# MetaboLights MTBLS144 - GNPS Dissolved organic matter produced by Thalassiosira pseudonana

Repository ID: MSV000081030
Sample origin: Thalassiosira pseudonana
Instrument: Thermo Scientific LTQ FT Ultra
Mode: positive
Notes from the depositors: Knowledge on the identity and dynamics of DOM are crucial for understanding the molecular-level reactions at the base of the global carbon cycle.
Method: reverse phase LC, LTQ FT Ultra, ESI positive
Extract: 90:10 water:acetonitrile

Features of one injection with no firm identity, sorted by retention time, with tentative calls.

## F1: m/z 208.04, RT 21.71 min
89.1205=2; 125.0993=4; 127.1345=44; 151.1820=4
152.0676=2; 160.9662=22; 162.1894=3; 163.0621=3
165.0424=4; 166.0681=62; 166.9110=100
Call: Likely inorganic or metal-containing ion. A better scan would help confirm this.

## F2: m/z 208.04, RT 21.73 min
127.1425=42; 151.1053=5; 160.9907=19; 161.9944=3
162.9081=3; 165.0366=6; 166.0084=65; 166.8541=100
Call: Likely inorganic or metal-containing ion. A better scan would help confirm this.

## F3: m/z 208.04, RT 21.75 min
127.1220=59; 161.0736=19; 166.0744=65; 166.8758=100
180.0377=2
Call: Likely inorganic or metal-containing ion. A better scan would help confirm this.

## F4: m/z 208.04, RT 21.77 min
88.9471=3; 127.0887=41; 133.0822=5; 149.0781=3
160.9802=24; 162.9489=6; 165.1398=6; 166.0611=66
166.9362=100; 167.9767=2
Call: Likely inorganic or metal-containing ion. A better scan would help confirm this.

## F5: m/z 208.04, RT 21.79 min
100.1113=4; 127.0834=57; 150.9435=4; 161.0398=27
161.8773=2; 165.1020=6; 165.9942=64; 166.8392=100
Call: Likely inorganic or metal-containing ion. A better scan would help confirm this.

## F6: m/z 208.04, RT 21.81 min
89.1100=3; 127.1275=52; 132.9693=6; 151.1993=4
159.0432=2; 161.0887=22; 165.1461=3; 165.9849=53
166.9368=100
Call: Likely inorganic or metal-containing ion. A better scan would help confirm this.

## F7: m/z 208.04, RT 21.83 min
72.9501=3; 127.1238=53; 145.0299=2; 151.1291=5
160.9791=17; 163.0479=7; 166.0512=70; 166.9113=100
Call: Likely inorganic or metal-containing ion. A better scan would help confirm this.

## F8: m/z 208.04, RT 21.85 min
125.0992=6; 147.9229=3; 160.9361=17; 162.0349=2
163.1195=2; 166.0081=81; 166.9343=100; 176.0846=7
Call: Likely inorganic or metal-containing ion. A better scan would help confirm this.
